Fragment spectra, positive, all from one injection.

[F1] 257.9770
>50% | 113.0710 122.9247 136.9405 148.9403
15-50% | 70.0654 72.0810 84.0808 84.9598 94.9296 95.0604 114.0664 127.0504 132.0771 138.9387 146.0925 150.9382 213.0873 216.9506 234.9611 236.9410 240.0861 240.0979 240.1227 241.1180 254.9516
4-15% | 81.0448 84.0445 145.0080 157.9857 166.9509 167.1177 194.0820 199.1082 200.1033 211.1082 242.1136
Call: Likely inorganic or metal-containing ion. A better scan would help confirm this. Estimated probability 0.78. Retention time: 15 s.

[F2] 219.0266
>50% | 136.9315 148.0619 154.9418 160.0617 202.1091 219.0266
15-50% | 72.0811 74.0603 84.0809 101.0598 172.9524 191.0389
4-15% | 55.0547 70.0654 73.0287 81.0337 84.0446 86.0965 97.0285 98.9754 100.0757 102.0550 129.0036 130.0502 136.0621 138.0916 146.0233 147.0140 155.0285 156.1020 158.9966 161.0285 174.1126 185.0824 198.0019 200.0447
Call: Small ions: 130.0502 C5H8NO3+, 102.0550 C4H8NO2+, 97.0285 C5H5O2+, 84.0446 C4H6NO+, 81.0337 C5H5O+, 74.0603 C3H8NO+, 73.0287 C3H5O2+, 70.0654 C4H8N+. Retention time: 15 s.

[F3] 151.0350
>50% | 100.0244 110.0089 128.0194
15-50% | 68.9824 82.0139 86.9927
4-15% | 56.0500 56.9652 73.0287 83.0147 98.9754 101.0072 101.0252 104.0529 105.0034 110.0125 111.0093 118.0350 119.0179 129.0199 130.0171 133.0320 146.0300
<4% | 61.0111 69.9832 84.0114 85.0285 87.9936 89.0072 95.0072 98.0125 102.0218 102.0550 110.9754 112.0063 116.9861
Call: Probably not a sample metabolite as such: magnesium adduct ion, MgC5H7N2O2+. A better scan would help confirm this. Estimated probability 0.73. Retention time: 17 s.

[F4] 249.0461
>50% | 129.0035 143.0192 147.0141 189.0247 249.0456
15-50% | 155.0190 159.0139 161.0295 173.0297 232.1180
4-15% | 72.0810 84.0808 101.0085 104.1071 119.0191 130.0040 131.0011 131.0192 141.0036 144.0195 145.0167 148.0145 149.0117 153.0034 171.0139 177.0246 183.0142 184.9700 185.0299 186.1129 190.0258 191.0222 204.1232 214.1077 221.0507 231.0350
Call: Neutral losses: C2H4O2 to 189.0247. Retention time: 17 s.

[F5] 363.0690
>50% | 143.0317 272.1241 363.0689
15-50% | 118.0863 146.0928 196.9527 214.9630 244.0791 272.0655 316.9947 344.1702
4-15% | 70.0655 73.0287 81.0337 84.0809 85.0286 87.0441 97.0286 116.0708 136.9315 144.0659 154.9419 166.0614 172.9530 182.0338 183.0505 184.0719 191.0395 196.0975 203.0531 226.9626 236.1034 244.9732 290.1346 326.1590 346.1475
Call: Small ions: 146.0928 C5H12N3O2+, 144.0659 C6H10NO3+, 118.0863 C5H12NO2+, 116.0708 C5H10NO2+, 97.0286 C5H5O2+, 87.0441 C4H7O2+, 85.0286 C4H5O2+, 84.0809 C5H10N+, 81.0337 C5H5O+, 73.0287 C3H5O2+, 70.0655 C4H8N+. Often a marker: 70.0655 (proline immonium); isomers are possible. Retention time: 18 s.

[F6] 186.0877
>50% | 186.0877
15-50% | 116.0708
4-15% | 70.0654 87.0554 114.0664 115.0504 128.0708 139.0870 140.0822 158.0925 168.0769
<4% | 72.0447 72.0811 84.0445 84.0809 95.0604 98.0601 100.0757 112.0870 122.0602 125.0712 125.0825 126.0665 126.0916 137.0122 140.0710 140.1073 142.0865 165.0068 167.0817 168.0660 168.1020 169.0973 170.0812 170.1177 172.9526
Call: Best ion formula, uncertain: C7H12N3O3+. Estimated probability 0.81. Retention time: 18 s.
Chance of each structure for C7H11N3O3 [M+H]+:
  N=C(N)C(=O)N1CCCC1C(=O)O (in silico) (0.11)
  other (0.89)
Fragment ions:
  70.0654: C4H8N+ (loss of C3H4N2O3)
  72.0447: C3H6NO+ (loss of C4H6N2O2)
  72.0811: C4H10N+ (loss of C3H2N2O3)
  84.0445: C4H6NO+ (loss of C3H6N2O2)
  84.0809: C5H10N+ (loss of C2H2N2O3)
  87.0554: C3H7N2O+ (loss of C4H5NO2)
  95.0604: C5H7N2+ (loss of C2H5NO3)
  98.0601: C5H8NO+ (loss of C2H4N2O2)
  100.0757: C5H10NO+ (loss of C2H2N2O2)
  112.0870: C5H10N3+ (loss of C2H2O3)
  114.0664: C4H8N3O+ (loss of C3H4O2)
  115.0504: C4H7N2O2+ (loss of C3H5NO)
  116.0708: C5H10NO2+ (loss of C2H2N2O)
  125.0712: C6H9N2O+ (loss of CH3NO2)
  126.0665: C5H8N3O+ (loss of C2H4O2)
  128.0708: C6H10NO2+ (loss of CH2N2O)
  140.0822: C6H10N3O+ (loss of CH2O2)
  158.0925: C6H12N3O2+ (loss of CO)
  168.0769: C7H10N3O2+ (loss of H2O)
  186.0877: precursor

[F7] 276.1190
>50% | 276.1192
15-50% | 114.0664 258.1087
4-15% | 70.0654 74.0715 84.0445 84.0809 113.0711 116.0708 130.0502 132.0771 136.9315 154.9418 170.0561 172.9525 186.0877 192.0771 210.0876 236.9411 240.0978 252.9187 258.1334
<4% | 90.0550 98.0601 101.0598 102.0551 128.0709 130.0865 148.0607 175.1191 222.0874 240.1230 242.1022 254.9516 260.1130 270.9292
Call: Ion C10H18N3O6+, likely [M+H]+ of C10H17N3O6; structure open. Estimated probability 0.84. Retention time: 19 s.
Chance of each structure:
  CN1CC(=O)NC1=NC(CC(O)C(O)CO)C(=O)O as [M+H]+ (0.07)
  CN(CC(=O)OC(C=O)C(O)C(O)C(O)CO)C(=N)N as [M+H-H2O]+ (0.04)
  other (0.89)
Fragment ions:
  70.0654: C4H8N+
  84.0445: C4H6NO+ (loss of C6H12N2O5)
  84.0809: C5H10N+ (loss of C5H8N2O6)
  90.0550: C3H8NO2+ (loss of C7H10N2O4)
  98.0601: C5H8NO+ (loss of C5H10N2O5)
  101.0598: C5H9O2+ (loss of C5H9N3O4)
  102.0551: C4H8NO2+ (loss of C6H10N2O4)
  113.0711: C5H9N2O+ (loss of C5H9NO5)
  114.0664: C4H8N3O+ (loss of C6H10O5)
  128.0709: C6H10NO2+ (loss of C4H8N2O4)
  130.0502: C5H8NO3+ (loss of C5H10N2O3)
  130.0865: C6H12NO2+ (loss of C4H6N2O4)
  132.0771: C4H10N3O2+ (loss of C6H8O4)
  148.0607: C5H10NO4+ (loss of C5H8N2O2)
  170.0561: C6H8N3O3+ (loss of C4H10O3)
  186.0877: C7H12N3O3+ (loss of C3H6O3)
  192.0771: C9H10N3O2+ (loss of CH8O4)
  210.0876: C9H12N3O3+ (loss of CH6O3)
  222.0874: C10H12N3O3+ (loss of 3 H2O)
  240.0978: C10H14N3O4+ (loss of 2 H2O)
  258.1087: C10H16N3O5+ (loss of H2O)
  276.1192: precursor

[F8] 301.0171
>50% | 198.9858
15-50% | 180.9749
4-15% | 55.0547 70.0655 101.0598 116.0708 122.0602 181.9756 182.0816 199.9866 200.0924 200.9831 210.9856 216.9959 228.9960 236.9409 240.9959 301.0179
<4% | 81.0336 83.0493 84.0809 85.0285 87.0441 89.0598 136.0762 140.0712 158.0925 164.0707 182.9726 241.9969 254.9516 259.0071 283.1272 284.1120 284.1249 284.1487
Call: Neutral losses: C2H4O2 to 240.9959. Small ions: 70.0655 C4H8N+, 55.0547 C4H7+. Retention time: 19 s.

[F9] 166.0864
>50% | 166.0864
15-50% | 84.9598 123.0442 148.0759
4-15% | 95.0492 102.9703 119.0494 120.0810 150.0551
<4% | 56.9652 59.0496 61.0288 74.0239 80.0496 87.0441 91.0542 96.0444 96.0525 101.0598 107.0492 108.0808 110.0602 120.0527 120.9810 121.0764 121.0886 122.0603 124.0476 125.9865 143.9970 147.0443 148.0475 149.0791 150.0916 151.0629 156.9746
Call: Ion C9H12NO2+, likely [M+H]+ of C9H11NO2; structure open. Estimated probability 0.73. Retention time: 20 s.
Fragment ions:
  74.0239: C2H4NO2+ (loss of C7H8)
  87.0441: C4H7O2+ (loss of C5H5N)
  95.0492: C6H7O+ (loss of C3H5NO)
  96.0444: C5H6NO+ (loss of C4H6O)
  119.0494: C8H7O+ (loss of CH5NO)
  120.0810: C8H10N+ (loss of CH2O2)
  123.0442: C7H7O2+ (loss of C2H5N)
  148.0759: C9H10NO+ (loss of H2O)
  150.0551: C8H8NO2+ (loss of CH4)
  166.0864: precursor

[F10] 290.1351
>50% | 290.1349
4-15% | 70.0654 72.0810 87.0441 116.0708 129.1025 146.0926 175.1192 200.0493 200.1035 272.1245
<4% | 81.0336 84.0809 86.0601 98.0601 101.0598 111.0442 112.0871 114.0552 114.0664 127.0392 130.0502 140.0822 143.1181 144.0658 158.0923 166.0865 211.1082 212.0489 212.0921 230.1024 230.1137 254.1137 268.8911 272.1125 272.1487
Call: Ion C11H20N3O6+, likely [M+H]+ of C11H19N3O6; structure open. Estimated probability 0.72. Retention time: 20 s.
Fragment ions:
  70.0654: C4H8N+
  72.0810: C4H10N+
  81.0336: C5H5O+
  84.0809: C5H10N+
  86.0601: C4H8NO+
  87.0441: C4H7O2+
  98.0601: C5H8NO+ (loss of C6H12N2O5)
  101.0598: C5H9O2+ (loss of C6H11N3O4)
  111.0442: C6H7O2+ (loss of C5H13N3O4)
  112.0871: C5H10N3+ (loss of C6H10O6)
  114.0552: C5H8NO2+ (loss of C6H12N2O4)
  114.0664: C4H8N3O+ (loss of C7H12O5)
  116.0708: C5H10NO2+ (loss of C6H10N2O4)
  127.0392: C6H7O3+ (loss of C5H13N3O3)
  129.1025: C6H13N2O+ (loss of C5H7NO5)
  130.0502: C5H8NO3+ (loss of C6H12N2O3)
  140.0822: C6H10N3O+ (loss of C5H10O5)
  143.1181: C7H15N2O+ (loss of C4H5NO5)
  144.0658: C6H10NO3+ (loss of C5H10N2O3)
  146.0926: C5H12N3O2+ (loss of C6H8O4)
  158.0923: C6H12N3O2+ (loss of C5H8O4)
  166.0865: C9H12NO2+ (loss of C2H8N2O4)
  200.1035: C8H14N3O3+ (loss of C3H6O3)
  211.1082: C10H15N2O3+ (loss of CH5NO3)
  212.0921: C10H14NO4+ (loss of CH6N2O2)
  230.1024: C10H16NO5+ (loss of CH4N2O)
  230.1137: C9H16N3O4+ (loss of C2H4O2)
  254.1137: C11H16N3O4+ (loss of 2 H2O)
  272.1245: C11H18N3O5+ (loss of H2O)
  290.1349: precursor

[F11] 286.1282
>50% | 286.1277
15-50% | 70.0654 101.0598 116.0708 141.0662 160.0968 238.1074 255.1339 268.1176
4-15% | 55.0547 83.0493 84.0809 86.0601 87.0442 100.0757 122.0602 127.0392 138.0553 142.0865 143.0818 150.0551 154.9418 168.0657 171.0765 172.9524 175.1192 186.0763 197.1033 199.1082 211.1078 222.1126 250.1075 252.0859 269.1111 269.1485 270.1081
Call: Ion C13H20NO6+, likely [M+H]+ of C13H19NO6; structure open. A better scan would help confirm this. Estimated probability 0.75. Retention time: 21 s.
Chance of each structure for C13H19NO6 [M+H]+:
  5-hydroxymethyl-2-furoylcarnitine, C[N+](C)(C)CC(CC(=O)[O-])OC(=O)c1ccc(CO)o1 (0.41)
  C=C(C(=C)C(=O)OC(CC(=O)[O-])C[N+](C)(C)C)C(=O)O (0.05)
  other (0.54)
Fragment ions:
  55.0547: C4H7+
  70.0654: C4H8N+
  83.0493: C5H7O+
  84.0809: C5H10N+
  86.0601: C4H8NO+
  87.0442: C4H7O2+ (loss of C9H13NO4)
  100.0757: C5H10NO+ (loss of C8H10O5)
  101.0598: C5H9O2+ (loss of C8H11NO4)
  116.0708: C5H10NO2+ (loss of C8H10O4)
  122.0602: C7H8NO+ (loss of C6H12O5)
  127.0392: C6H7O3+ (loss of C7H13NO3)
  138.0553: C7H8NO2+ (loss of C6H12O4)
  142.0865: C7H12NO2+ (loss of C6H8O4)
  150.0551: C8H8NO2+ (loss of C5H12O4)
  160.0968: C7H14NO3+ (loss of C6H6O3)
  168.0657: C8H10NO3+ (loss of C5H10O3)
  186.0763: C8H12NO4+ (loss of C5H8O2)
  222.1126: C12H16NO3+ (loss of CH2O2 + H2O)
  238.1074: C12H16NO4+ (loss of CH4O2)
  250.1075: C13H16NO4+ (loss of 2 H2O)
  268.1176: C13H18NO5+ (loss of H2O)
  286.1277: precursor

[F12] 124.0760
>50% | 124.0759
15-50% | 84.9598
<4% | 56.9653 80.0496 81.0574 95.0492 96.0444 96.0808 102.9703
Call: Best ion formula, uncertain: C7H10NO+. A better scan would help confirm this. Retention time: 21 s.

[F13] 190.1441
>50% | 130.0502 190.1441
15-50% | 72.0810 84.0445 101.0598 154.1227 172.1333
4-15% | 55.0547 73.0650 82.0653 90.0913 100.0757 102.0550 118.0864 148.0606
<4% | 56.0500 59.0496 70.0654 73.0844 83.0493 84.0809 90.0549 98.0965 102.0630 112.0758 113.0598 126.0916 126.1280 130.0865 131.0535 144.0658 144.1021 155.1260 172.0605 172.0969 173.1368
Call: Ion C9H20NO3+, likely [M+H]+ of C9H19NO3; structure open. Estimated probability 0.87. Retention time: 21 s.
Fragment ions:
  55.0547: C4H7+ (loss of C5H13NO3)
  72.0810: C4H10N+ (loss of C5H10O3)
  73.0650: C4H9O+ (loss of C5H11NO2)
  82.0653: C5H8N+ (loss of C4H12O3)
  83.0493: C5H7O+ (loss of C4H13NO2)
  84.0445: C4H6NO+ (loss of C5H14O2)
  90.0913: C4H12NO+ (loss of C5H8O2)
  100.0757: C5H10NO+ (loss of C4H10O2)
  101.0598: C5H9O2+ (loss of C4H11NO)
  102.0550: C4H8NO2+ (loss of C5H12O)
  112.0758: C6H10NO+ (loss of C3H10O2)
  118.0864: C5H12NO2+ (loss of C4H8O)
  126.0916: C7H12NO+ (loss of C2H8O2)
  144.1021: C7H14NO2+ (loss of C2H6O)
  154.1227: C9H16NO+ (loss of 2 H2O)
  172.1333: C9H18NO2+ (loss of H2O)
  190.1441: precursor

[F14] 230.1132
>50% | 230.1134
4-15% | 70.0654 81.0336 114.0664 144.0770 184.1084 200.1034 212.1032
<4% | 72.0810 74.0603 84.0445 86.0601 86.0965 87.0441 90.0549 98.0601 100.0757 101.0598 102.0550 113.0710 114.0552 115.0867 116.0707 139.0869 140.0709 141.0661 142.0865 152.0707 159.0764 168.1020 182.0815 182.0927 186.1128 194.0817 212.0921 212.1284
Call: Ion C9H16N3O4+, likely [M+H]+ of C9H15N3O4; structure open. A better scan would help confirm this. Estimated probability 0.76. Retention time: 22 s.
Fragment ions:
  70.0654: C4H8N+ (loss of C5H8N2O4)
  72.0810: C4H10N+ (loss of C5H6N2O4)
  74.0603: C3H8NO+ (loss of C6H8N2O3)
  81.0336: C5H5O+ (loss of C4H11N3O3)
  84.0445: C4H6NO+ (loss of C5H10N2O3)
  86.0601: C4H8NO+ (loss of C5H8N2O3)
  86.0965: C5H12N+ (loss of C4H4N2O4)
  87.0441: C4H7O2+ (loss of C5H9N3O2)
  90.0549: C3H8NO2+ (loss of C6H8N2O2)
  98.0601: C5H8NO+ (loss of C4H8N2O3)
  100.0757: C5H10NO+ (loss of C4H6N2O3)
  101.0598: C5H9O2+ (loss of C4H7N3O2)
  102.0550: C4H8NO2+ (loss of C5H8N2O2)
  113.0710: C5H9N2O+ (loss of C4H7NO3)
  114.0552: C5H8NO2+ (loss of C4H8N2O2)
  114.0664: C4H8N3O+ (loss of C5H8O3)
  115.0867: C5H11N2O+ (loss of C4H5NO3)
  139.0869: C7H11N2O+ (loss of C2H5NO3)
  140.0709: C7H10NO2+ (loss of C2H6N2O2)
  141.0661: C6H9N2O2+ (loss of C3H7NO2)
  142.0865: C7H12NO2+ (loss of C2H4N2O2)
  144.0770: C5H10N3O2+ (loss of C4H6O2)
  152.0707: C8H10NO2+ (loss of CH6N2O2)
  159.0764: C6H11N2O3+ (loss of C3H5NO)
  182.0927: C8H12N3O2+ (loss of CH4O2)
  184.1084: C8H14N3O2+ (loss of CH2O2)
  200.1034: C8H14N3O3+ (loss of CH2O)
  212.1032: C9H14N3O3+ (loss of H2O)
  230.1134: precursor

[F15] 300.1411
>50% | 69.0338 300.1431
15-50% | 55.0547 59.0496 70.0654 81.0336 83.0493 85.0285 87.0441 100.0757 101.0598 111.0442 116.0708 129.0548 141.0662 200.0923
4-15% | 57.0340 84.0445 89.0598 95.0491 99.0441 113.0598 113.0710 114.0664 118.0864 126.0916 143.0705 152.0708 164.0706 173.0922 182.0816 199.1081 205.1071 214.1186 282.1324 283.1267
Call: Small ions: 143.0705 C7H11O3+, 129.0548 C6H9O3+, 126.0916 C7H12NO+, 118.0864 C5H12NO2+, 116.0708 C5H10NO2+, 113.0598 C6H9O2+, 101.0598 C5H9O2+, 100.0757 C5H10NO+, 99.0441 C5H7O2+, 95.0491 C6H7O+, 89.0598 C4H9O2+, 87.0441 C4H7O2+, 85.0285 C4H5O2+, 84.0445 C4H6NO+, 83.0493 C5H7O+, 81.0336 C5H5O+, 70.0654 C4H8N+, 69.0338 C4H5O+, 59.0496 C3H7O+, 57.0340 C3H5O+, 55.0547 C4H7+. Often a marker: 89.0598 (polyethylene glycol unit), 70.0654 (proline immonium); isomers are possible. Tentative formulas, best first: C12H23NNaO6+ 0.12. Retention time: 24 s.

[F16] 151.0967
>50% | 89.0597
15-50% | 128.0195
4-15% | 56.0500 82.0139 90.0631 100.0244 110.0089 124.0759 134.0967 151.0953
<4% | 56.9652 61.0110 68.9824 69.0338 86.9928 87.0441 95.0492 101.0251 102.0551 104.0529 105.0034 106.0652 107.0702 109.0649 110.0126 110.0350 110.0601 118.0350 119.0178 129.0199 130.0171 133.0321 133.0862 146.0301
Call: Likely Triethylene glycol, OCCOCCOCCO (C6H14O4, [M+H]+). Class: Organooxygen compounds. Estimated probability 0.77. Retention time: 24 s.
Chance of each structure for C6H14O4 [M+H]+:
  Triethylene glycol, OCCOCCOCCO (0.77)
  other (0.23)
Fragment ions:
  89.0597: C4H9O2+ (*CCOCCO)
  151.0953: precursor

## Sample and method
Source: Homo sapiens
MS platform: Q Exactive
Study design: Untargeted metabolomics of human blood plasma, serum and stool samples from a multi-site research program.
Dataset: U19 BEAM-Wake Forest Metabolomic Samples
